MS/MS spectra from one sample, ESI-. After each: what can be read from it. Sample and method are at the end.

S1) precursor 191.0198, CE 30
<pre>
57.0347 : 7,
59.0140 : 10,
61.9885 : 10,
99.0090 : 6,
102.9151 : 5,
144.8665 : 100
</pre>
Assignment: Ion formula C6H7O7-; adduct and structure open. Some main peaks are unassigned, so the spectrum may be mixed. The spectrum may be mixed. Retention 2.6 min.

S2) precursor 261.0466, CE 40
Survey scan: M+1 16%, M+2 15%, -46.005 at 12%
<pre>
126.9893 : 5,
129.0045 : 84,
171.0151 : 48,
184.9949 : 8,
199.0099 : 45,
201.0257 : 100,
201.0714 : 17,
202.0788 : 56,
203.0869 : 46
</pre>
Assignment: Mass differences fit C2H4O2 to 201.0257, C5H8O4 to 129.0045. Retention 2.6 min.

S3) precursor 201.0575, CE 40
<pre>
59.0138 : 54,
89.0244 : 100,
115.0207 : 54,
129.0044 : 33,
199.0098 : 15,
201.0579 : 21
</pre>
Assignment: By mass alone: 89.0244 C3H5O3-, 59.0138 C2H3O2-. The spectrum may be mixed. Retention 2.6 min.

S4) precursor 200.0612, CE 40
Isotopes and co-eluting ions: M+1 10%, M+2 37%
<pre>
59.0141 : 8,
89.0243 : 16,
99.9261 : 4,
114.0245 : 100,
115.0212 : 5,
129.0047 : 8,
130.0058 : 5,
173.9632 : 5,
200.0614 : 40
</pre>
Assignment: Ranked ion formulas (unconfirmed): C6H16ClNO2P- 0.12. Retention 2.6 min.

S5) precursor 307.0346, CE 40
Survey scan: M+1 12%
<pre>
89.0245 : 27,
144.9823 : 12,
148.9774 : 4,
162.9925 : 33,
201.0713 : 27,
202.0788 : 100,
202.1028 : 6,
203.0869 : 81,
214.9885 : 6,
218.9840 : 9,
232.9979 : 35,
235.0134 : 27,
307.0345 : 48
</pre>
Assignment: Mass differences fit C6H10O5 to 144.9823. By mass alone: 89.0245 C3H5O3-. Retention 2.6 min.

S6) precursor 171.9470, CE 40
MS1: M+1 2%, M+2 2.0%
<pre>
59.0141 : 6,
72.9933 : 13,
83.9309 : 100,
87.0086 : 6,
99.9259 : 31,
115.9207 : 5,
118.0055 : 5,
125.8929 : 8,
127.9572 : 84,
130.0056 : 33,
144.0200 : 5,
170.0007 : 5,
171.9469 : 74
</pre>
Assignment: Reads as inorganic or metal-containing ion. Retention 2.7 min.

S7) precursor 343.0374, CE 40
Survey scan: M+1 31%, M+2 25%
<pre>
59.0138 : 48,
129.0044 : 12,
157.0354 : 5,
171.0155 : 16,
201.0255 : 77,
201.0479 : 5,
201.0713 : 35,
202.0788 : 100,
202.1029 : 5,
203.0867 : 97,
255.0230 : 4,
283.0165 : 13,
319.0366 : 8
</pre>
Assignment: Mass differences fit C2H4O2 to 283.0165. By mass alone: 59.0138 C2H3O2-. Retention 2.7 min.

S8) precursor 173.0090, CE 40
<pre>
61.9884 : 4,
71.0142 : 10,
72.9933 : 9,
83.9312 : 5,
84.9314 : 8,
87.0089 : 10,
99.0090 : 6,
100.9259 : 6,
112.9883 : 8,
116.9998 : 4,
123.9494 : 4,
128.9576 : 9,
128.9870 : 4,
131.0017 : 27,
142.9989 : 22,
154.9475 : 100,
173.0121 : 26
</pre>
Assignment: Ion formula C6H5O6-; adduct and structure open. The spectrum may be mixed. Retention 2.7 min.

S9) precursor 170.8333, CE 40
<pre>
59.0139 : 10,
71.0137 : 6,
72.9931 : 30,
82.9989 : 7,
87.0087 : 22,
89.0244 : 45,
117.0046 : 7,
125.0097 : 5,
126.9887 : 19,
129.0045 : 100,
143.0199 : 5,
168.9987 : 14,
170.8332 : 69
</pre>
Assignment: Unassigned. The spectrum may be mixed. Retention 2.7 min.

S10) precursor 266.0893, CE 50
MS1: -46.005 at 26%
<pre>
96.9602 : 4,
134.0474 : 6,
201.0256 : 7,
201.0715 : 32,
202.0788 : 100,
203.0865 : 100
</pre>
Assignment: Tentative composition C10H12N5O4-. Some main peaks are unassigned, so the spectrum may be mixed. Retention 2.7 min.

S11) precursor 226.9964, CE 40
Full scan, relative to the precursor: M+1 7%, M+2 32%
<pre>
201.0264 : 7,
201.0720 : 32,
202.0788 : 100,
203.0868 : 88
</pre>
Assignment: Ion formula C6H8ClO7-; adduct and structure open. Another ion of the same compound would help confirm this. Some main peaks are unassigned, so the spectrum may be mixed. Retention 2.7 min.

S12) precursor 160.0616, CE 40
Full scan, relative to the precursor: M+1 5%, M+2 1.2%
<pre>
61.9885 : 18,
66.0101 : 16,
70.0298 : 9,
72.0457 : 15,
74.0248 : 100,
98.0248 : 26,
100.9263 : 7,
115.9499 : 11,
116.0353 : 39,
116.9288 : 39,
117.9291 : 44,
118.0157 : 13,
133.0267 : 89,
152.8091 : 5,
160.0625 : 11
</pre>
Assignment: Ion formula C6H10NO4-; adduct and structure open. Retention 2.8 min.

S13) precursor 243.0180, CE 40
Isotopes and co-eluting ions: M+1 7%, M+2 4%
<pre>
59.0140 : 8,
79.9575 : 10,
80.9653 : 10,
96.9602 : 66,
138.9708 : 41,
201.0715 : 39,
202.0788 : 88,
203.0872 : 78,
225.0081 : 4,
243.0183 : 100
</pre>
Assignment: C6H11O8S-; most likely C6H12O8S as [M-H]-. No structure assigned. Retention 2.8 min.

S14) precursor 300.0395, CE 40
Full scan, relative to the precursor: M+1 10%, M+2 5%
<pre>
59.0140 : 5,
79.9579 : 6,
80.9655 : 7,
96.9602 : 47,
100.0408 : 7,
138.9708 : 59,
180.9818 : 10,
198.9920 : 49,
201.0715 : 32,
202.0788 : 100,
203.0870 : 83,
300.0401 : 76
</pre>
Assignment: Ion formula C8H14NO9S-; adduct and structure open. Retention 2.8 min.

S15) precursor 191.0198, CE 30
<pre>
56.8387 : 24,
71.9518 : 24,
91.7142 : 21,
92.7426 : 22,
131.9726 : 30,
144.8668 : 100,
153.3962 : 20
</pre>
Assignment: Tentative composition C6H7O7-. Some main peaks are unassigned, so the spectrum may be mixed. The spectrum may be mixed. Retention 2.9 min.

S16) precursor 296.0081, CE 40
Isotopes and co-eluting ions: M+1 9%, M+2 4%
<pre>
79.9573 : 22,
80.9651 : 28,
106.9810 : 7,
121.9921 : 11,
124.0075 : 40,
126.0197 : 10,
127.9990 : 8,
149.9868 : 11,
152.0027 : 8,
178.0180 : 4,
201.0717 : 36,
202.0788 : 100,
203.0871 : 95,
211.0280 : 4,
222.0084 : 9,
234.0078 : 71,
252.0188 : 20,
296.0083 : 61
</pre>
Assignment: C8H10NO9S-; most likely C8H11NO9S as [M-H]-. No structure assigned. Retention 2.9 min.

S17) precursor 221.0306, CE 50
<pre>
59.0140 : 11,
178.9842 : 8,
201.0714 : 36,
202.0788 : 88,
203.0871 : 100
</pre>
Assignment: Tentative composition C7H9O8-. Another ion of the same compound would help confirm this. Some main peaks are unassigned, so the spectrum may be mixed. The spectrum may be mixed. Retention 2.9 min.

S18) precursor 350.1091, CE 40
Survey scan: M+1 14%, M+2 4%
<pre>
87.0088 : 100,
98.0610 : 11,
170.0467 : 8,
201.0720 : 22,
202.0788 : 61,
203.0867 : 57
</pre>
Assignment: Tentative composition C13H20NO10-. Retention 3.0 min.

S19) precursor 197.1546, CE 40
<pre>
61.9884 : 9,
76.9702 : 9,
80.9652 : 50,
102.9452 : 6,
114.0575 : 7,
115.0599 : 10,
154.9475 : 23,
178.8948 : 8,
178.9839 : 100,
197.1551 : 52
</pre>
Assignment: Tentative composition C12H21O2-. Some main peaks are unassigned, so the spectrum may be mixed. The spectrum may be mixed. Retention 3.0 min.

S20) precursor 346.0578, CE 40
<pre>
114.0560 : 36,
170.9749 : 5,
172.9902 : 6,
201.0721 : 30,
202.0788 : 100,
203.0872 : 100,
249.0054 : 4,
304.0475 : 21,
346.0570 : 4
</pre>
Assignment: Mass differences fit C2H2O to 304.0475. Ranked ion formulas (unconfirmed): C17H16NO3S2- 0.70. If right, neutral C17H17NO3S2, [M-H]-. Under C17H16NO3S2-: fragments: 304.0475 C15H14NO2S2-, 249.0054 C12H9O2S2-, 114.0560 C5H8NO2-. Retention 3.0 min.

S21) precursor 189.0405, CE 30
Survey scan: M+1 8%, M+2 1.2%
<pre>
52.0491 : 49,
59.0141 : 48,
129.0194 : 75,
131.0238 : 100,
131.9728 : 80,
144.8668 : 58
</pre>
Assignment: Tentative composition C7H9O6-. Some main peaks are unassigned, so the spectrum may be mixed. Retention 3.1 min.

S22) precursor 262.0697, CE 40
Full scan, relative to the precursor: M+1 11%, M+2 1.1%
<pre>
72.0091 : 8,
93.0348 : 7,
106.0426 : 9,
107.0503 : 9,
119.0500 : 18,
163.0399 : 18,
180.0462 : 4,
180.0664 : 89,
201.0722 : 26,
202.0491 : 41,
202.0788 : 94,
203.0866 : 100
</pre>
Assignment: Mass differences fit C2H4O2 to 202.0491. By mass alone: 119.0500 C8H7O-, 107.0503 C7H7O-, 93.0348 C6H5O-, 72.0091 C2H2NO2-. Retention 3.1 min.

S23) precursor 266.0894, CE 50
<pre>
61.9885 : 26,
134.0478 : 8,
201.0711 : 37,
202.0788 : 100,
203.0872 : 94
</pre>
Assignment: Tentative composition C10H12N5O4-. Some main peaks are unassigned, so the spectrum may be mixed. The spectrum may be mixed. Retention 3.1 min.

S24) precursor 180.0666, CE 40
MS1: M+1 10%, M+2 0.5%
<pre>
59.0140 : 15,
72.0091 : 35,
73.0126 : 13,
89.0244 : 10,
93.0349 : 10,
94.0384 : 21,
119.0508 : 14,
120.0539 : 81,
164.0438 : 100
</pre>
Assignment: Ion formula C9H10NO3-; adduct and structure open. Some main peaks are unassigned, so the spectrum may be mixed. Retention 3.1 min.

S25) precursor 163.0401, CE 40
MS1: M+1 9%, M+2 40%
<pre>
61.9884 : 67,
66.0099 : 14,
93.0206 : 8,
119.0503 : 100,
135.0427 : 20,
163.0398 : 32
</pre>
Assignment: Ion formula C9H7O3-; adduct and structure open. Retention 3.1 min.

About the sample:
Mass spectrometer: Thermo Orbitrap Exploris 120
Run type: pooled QC
This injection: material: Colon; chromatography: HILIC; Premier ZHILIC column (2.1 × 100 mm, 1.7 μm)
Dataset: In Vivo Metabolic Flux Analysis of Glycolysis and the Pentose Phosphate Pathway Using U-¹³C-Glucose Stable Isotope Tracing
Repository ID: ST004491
